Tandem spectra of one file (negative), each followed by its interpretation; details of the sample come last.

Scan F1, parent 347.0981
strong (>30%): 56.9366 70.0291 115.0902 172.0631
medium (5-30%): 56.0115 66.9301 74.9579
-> Best ion formula, uncertain: C14H19O10-. Another ion of the same compound would help confirm this. The spectrum may be mixed. Retention 3.5 min. Energy setting: 40.

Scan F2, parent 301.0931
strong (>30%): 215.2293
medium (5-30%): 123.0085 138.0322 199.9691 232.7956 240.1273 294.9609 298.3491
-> Composition C13H17O8-; not identified further. This scan alone may not settle the call. Some main peaks are unassigned, so the spectrum may be mixed. The spectrum may be mixed. Retention 3.5 min. Energy setting: 40.

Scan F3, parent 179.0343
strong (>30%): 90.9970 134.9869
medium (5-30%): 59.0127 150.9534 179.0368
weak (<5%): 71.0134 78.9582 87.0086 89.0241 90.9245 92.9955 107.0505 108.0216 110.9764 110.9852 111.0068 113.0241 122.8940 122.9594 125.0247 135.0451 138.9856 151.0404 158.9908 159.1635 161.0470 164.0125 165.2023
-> Best ion formula, uncertain: C9H7O4-. Another ion of the same compound would help confirm this. Some main peaks are unassigned, so the spectrum may be mixed. The spectrum may be mixed. Retention 3.5 min. Energy setting: 40.

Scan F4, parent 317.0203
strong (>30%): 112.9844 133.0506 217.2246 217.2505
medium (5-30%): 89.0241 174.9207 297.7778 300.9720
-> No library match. No confident formula. The spectrum may be mixed. Retention 3.5 min. Energy setting: 40.

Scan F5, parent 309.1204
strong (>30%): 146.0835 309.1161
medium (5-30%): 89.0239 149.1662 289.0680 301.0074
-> Best ion formula, uncertain: C12H21O9-. This scan alone may not settle the call. Retention 3.6 min. Energy setting: 40.

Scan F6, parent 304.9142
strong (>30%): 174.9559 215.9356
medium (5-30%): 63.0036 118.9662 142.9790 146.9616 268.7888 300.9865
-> Reads as inorganic or metal-containing ion. This scan alone may not settle the call. (p = 0.78) The spectrum may be mixed. Retention 3.6 min. Energy setting: 40.

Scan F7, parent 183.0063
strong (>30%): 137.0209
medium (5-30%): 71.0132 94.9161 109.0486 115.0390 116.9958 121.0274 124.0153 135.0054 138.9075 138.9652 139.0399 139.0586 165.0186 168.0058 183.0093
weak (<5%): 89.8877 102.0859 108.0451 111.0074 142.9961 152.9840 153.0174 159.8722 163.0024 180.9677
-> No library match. No confident formula. The spectrum may be mixed. Retention 3.6 min. Energy setting: 40.

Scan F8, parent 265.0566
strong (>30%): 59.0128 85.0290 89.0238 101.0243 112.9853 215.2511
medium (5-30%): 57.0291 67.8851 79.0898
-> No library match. No confident formula. Precursor loses C6H8O6 to 89.0238. The spectrum may be mixed. Retention 3.6 min. Energy setting: 40.

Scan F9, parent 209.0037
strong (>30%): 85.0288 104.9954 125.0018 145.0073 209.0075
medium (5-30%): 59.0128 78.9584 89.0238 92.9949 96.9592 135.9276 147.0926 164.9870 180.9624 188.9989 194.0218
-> Best ion formula, uncertain: C5H3F6O2-. (p = 0.82) The spectrum may be mixed. Retention 3.6 min. Energy setting: 40.
Annotated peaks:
  145.0073 = C4H2F5- (loss of CHFO2)
  125.0018 = C4HF4- (loss of CH2F2O2)
  104.9954 = C4F3-
  92.9949 = C3F3-
  59.0128 = C2H3O2-

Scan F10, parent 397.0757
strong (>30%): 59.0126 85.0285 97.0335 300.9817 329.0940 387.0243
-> Best ion formula, uncertain: C15H18NaO11-. Another ion of the same compound would help confirm this. Retention 3.6 min. Energy setting: 40.

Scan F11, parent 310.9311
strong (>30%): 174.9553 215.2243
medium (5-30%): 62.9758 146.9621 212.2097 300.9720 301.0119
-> Reads as inorganic or metal-containing ion. This scan alone may not settle the call. (p = 0.78). Retention 3.6 min. Energy setting: 40.

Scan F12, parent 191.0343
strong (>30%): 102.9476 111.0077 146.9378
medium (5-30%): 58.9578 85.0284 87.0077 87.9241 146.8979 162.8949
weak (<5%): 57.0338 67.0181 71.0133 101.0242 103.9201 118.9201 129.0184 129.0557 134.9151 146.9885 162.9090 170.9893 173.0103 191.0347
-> Reads as inorganic or metal-containing ion. (p = 0.80) The spectrum may be mixed. Retention 3.6 min. Energy setting: 40.

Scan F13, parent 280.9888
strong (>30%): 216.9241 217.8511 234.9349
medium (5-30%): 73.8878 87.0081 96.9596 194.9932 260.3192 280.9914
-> Reads as inorganic or metal-containing ion. (p = 0.65) The spectrum may be mixed. Retention 3.6 min. Energy setting: 40.

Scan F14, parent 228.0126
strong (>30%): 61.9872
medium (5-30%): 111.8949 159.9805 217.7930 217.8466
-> Reads as inorganic or metal-containing ion. (p = 0.65) The spectrum may be mixed. Retention 3.6 min. Energy setting: 40.

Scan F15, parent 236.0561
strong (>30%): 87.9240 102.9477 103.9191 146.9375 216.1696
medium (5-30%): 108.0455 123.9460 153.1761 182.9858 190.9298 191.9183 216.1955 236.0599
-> Reads as inorganic or metal-containing ion. (p = 0.80) The spectrum may be mixed. Retention 3.6 min. Energy setting: 40.

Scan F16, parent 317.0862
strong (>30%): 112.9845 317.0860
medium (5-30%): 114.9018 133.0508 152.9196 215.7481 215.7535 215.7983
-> Best ion formula, uncertain: C11H18NaO9-. Another ion of the same compound would help confirm this. The spectrum may be mixed. Retention 3.7 min. Energy setting: 40.

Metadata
Source: Triticum aestivum
Acquired on: Thermo Q Exactive HF-X Orbitrap
Extract: 80% methanol
Material: grain
Method: negative polarity, C18
Strain: Zhoumai 22
Run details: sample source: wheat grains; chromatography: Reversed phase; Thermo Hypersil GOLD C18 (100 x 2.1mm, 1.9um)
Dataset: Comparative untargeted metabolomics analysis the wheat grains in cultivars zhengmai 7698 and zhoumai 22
